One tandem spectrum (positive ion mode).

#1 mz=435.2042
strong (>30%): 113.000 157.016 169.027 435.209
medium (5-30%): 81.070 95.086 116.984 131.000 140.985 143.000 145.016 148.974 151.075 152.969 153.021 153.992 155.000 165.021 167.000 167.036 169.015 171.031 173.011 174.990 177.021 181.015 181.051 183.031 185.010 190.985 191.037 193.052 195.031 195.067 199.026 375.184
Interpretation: Mass differences fit C2H4O2 to 375.184. Low-mass fragments fit 95.086 C7H11+, 81.070 C6H9+. Retention 513 s.

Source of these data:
Organisms in the study include: Homo sapiens, Solanum lycopersicum
Mass spectrometer: Q Exactive
Group: mixture percent fecal 1_fecal 2_tomato_serum: 40_20_20_20
Material: mixture of extracts
Method: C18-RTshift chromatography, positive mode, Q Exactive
Extract: 70/30 methanol/water, SPE
Title: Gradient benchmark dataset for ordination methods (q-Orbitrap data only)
